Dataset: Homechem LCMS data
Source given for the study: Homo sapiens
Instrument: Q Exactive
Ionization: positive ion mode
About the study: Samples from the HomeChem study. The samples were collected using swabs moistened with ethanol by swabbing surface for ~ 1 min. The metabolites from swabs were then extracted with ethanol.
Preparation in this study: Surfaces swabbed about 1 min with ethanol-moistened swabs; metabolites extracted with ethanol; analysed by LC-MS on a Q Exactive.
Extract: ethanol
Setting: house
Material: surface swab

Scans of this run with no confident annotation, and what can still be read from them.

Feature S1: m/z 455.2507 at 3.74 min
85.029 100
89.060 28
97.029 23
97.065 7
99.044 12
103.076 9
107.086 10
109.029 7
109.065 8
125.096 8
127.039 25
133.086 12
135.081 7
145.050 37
Small ions: 135.081 C9H11O+, 133.086 C6H13O3+, 127.039 C6H7O3+, 125.096 C8H13O+, 109.065 C7H9O+, 109.029 C6H5O2+, 107.086 C8H11+, 103.076 C5H11O2+, 99.044 C5H7O2+, 97.065 C6H9O+, 97.029 C5H5O2+, 89.060 C4H9O2+, 85.029 C4H5O2+. Formula: undetermined. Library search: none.

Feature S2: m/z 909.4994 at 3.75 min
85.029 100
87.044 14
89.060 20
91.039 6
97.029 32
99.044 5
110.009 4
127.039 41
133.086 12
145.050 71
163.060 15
Small ions: 133.086 C6H13O3+, 99.044 C5H7O2+, 97.029 C5H5O2+, 91.039 C3H7O3+, 89.060 C4H9O2+, 87.044 C4H7O2+, 85.029 C4H5O2+. Formula: undetermined. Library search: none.

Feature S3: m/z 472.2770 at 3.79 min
85.029 28 C4H5O2+
87.044 19 C4H7O2+
89.060 95 C4H9O2+
97.065 9 C6H9O+
101.060 20 C5H9O2+
103.076 100 C5H11O2+
115.076 10 C6H11O2+
117.091 41 C6H13O2+
145.050 13 C6H9O4+
147.102 44 C7H15O3+
161.118 28 C8H17O3+
175.133 13 C9H19O3+
205.145 13 C10H21O4+
455.321 13
Ion C20H42NO11+, likely [M+NH4]+ of C20H38O11; structure open. A better scan would help confirm this.
Ranked candidates for C20H38O11 [M+NH4]+: CCCCCCCCOC1OC(CO)C(OC2OC(CO)C(O)C(O)C2O)C(O)C1O (0.14) | none of these (0.86)

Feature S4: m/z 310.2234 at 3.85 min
85.029 100 C4H5O2+
91.039 10 C3H7O3+
97.029 22 C5H5O2+
99.044 6 C5H7O2+
109.029 10 C6H5O2+
127.039 31 C6H7O3+
145.050 40 C6H9O4+
163.061 5 C6H11O5+
[M+NH4]+ of C14H28O6; a weak lead is Octyl beta-D-glucopyranoside, CCCCCCCCOC1OC(CO)C(O)C(O)C1O or something close to it.

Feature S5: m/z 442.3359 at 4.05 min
89.060 16 C4H9O2+
95.049 9 C6H7O+
99.044 13 C5H7O2+
99.080 8 C6H11O+
109.065 9 C7H9O+
115.076 22 C6H11O2+
117.091 100 C6H13O2+
121.076 12
125.096 11 C8H13O+
135.080 8 C9H11O+
175.133 40 C9H19O3+
215.127 13 C11H19O4+
233.175 14 C12H25O4+
425.311 11 C21H45O8+ loss of NH3
Likely PPG (7), CC(O)COC(C)COC(C)COC(C)COC(C)COC(C)COC(C)CO or a close isomer (C21H44O8, [M+NH4]+). Likely class: Organooxygen compounds.
Ranked candidates for C21H44O8 [M+NH4]+: PPG (7), CC(O)COC(C)COC(C)COC(C)COC(C)COC(C)COC(C)CO (0.43) | OCCCOCCCOCCCOCCCOCCCOCCCOCCCO (0.10) | CC(O)COCC(C)OCC(C)OCC(C)OCC(C)OCC(C)OCC(C)O (0.07) | none of these (0.40)

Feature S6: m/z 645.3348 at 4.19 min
85.029 100 C4H5O2+
87.044 20 C4H7O2+
89.060 61 C4H9O2+
97.029 29 C5H5O2+
99.044 11 C5H7O2+
109.029 11 C6H5O2+
109.065 10 C7H9O+
125.097 8 C8H13O+
127.039 30 C6H7O3+
133.086 27 C6H13O3+
145.050 58 C6H9O4+
163.060 12 C6H11O5+
177.113 8 C8H17O4+
645.332 8 C28H53O16+ precursor
Ion formula probably C28H53O16+. Another ion of the same compound would help confirm this.

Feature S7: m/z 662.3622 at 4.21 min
85.029 100 C4H5O2+
87.044 4 C4H7O2+
89.060 10 C4H9O2+
91.039 6 C3H7O3+
97.029 25 C5H5O2+
99.044 6 C5H7O2+
109.029 11 C6H5O2+
127.039 36 C6H7O3+
133.086 6 C6H13O3+
145.050 53 C6H9O4+
163.060 12 C6H11O5+
325.114 6 C12H21O10+
Ion C28H56NO16+, likely [M+NH4]+ of C28H52O16; structure open.

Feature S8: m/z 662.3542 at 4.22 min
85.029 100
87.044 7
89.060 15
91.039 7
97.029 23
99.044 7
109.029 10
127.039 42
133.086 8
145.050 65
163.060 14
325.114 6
Ranked ion formulas (unconfirmed): C35H52NO11+ (score 0.51, explains 100%). Top candidate: [M+NH4]+ of C35H48O11. Under C35H52NO11+: fragment formulas: 325.114 C12H21O10+, 163.060 C6H11O5+, 145.050 C6H9O4+, 133.086 C6H13O3+, 127.039 C6H7O3+, 109.029 C6H5O2+, 99.044 C5H7O2+, 97.029 C5H5O2+, 91.039 C3H7O3+, 89.060 C4H9O2+, 87.044 C4H7O2+, 85.029 C4H5O2+. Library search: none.

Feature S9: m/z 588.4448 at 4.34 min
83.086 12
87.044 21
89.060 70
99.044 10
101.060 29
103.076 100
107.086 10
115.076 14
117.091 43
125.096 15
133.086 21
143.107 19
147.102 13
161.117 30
Small ions: 161.117 C8H17O3+, 147.102 C7H15O3+, 133.086 C6H13O3+, 125.096 C8H13O+, 117.091 C6H13O2+, 115.076 C6H11O2+, 107.086 C8H11+, 103.076 C5H11O2+, 101.060 C5H9O2+, 89.060 C4H9O2+, 87.044 C4H7O2+, 83.086 C6H11+. Formula: undetermined. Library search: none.

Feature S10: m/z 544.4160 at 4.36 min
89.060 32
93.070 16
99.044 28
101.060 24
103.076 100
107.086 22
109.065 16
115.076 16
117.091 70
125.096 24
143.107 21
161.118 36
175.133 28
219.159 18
Small ions: 161.118 C8H17O3+, 143.107 C8H15O2+, 125.096 C8H13O+, 117.091 C6H13O2+, 115.076 C6H11O2+, 109.065 C7H9O+, 107.086 C8H11+, 103.076 C5H11O2+, 101.060 C5H9O2+, 99.044 C5H7O2+, 93.070 C7H9+, 89.060 C4H9O2+. Formula: undetermined. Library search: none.

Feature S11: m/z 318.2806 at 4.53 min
91.054 63 C7H7+
199.169 17
226.217 38 C14H28NO+ loss of C7H8
318.280 100 C21H36NO+ precursor
Ion C21H36NO+, likely [M]+ of C21H36NO; structure open.
Ranked candidates for C21H36NO [M]+: CC(=O)CCCCCCCCCC[N+](C)(C)Cc1ccccc1 (in silico) (0.20) | benzyl-dodecanoyl-dimethylazanium, CCCCCCCCCCCC(=O)[N+](C)(C)Cc1ccccc1 (0.03) | none of these (0.77)

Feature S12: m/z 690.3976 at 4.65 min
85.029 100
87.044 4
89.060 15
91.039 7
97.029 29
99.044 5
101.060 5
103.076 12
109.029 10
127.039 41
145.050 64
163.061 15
Small ions: 127.039 C6H7O3+, 109.029 C6H5O2+, 103.076 C5H11O2+, 99.044 C5H7O2+, 97.029 C5H5O2+, 91.039 C3H7O3+, 89.060 C4H9O2+, 85.029 C4H5O2+. Ranked ion formulas (unconfirmed): C34H61NO11P+ (score 0.15, explains 100%). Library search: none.

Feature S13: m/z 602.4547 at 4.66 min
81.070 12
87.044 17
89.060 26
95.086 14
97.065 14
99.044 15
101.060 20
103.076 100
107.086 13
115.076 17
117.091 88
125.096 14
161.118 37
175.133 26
Ranked ion formulas (unconfirmed): C33H65NO6P+ (score 0.59, explains 100%). Under C33H65NO6P+: main product ions: 175.133 C9H19O3+, 161.118 C8H17O3+, 125.096 C8H13O+, 117.091 C6H13O2+, 115.076 C6H11O2+, 107.086 C8H11+, 103.076 C5H11O2+, 101.060 C5H9O2+, 99.044 C5H7O2+, 97.065 C6H9O+, 95.086 C7H11+, 87.044 C4H7O2+, 81.070 C6H9+. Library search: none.

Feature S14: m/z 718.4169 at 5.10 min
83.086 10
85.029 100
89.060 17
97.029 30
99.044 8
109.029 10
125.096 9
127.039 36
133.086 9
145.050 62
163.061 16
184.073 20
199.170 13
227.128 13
Small ions: 133.086 C6H13O3+, 127.039 C6H7O3+, 125.096 C8H13O+, 109.029 C6H5O2+, 99.044 C5H7O2+, 97.029 C5H5O2+, 89.060 C4H9O2+, 85.029 C4H5O2+, 83.086 C6H11+. Ranked ion formulas (unconfirmed): C39H60NO11+ (score 0.48, explains 100%). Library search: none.

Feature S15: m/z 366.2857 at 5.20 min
81.034 5 C5H5O+
85.029 100 C4H5O2+
91.039 7 C3H7O3+
97.029 25 C5H5O2+
99.044 5 C5H7O2+
109.029 9 C6H5O2+
127.039 29 C6H7O3+
145.050 32 C6H9O4+
Likely Lauryl glucoside, CCCCCCCCCCCCOC1OC(CO)C(O)C(O)C1O or a close isomer (C18H36O6, [M+NH4]+).
Ranked candidates for C18H36O6 [M+NH4]+: Lauryl glucoside, CCCCCCCCCCCCOC1OC(CO)C(O)C(O)C1O (0.73) | none of these (0.27)

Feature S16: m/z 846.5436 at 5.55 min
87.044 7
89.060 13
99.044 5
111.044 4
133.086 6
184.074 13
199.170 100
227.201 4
Small ions: 99.044 C5H7O2+, 89.060 C4H9O2+, 87.044 C4H7O2+. Formula: undetermined. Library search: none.

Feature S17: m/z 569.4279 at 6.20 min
85.101 44 C6H13+
87.044 10 C4H7O2+
89.060 100 C4H9O2+
133.086 48 C6H13O3+
177.113 10 C8H17O4+
[M+H]+ of C29H60O10; a weak lead is CCCCCCCCCCCOCCOCCOCCOCCOCCOCCOCCOCCOCCO or something close to it. Likely class: Organooxygen compounds.
Ranked candidates for C29H60O10 [M+H]+: CCCCCCCCCCCOCCOCCOCCOCCOCCOCCOCCOCCOCCO (0.50) | none of these (0.50)

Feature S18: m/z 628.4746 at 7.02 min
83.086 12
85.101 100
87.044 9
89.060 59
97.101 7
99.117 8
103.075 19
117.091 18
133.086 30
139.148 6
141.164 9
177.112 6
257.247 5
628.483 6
Small ions: 141.164 C10H21+, 139.148 C10H19+, 133.086 C6H13O3+, 117.091 C6H13O2+, 103.075 C5H11O2+, 99.117 C7H15+, 97.101 C7H13+, 89.060 C4H9O2+, 87.044 C4H7O2+, 85.101 C6H13+, 83.086 C6H11+. Formula: undetermined. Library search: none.

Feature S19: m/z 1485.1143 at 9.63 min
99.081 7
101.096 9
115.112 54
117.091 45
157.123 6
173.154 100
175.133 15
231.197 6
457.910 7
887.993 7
Small ions: 173.154 C10H21O2+, 157.123 C9H17O2+, 117.091 C6H13O2+, 115.112 C7H15O+, 101.096 C6H13O+, 99.081 C6H11O+. Formula: undetermined. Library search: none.
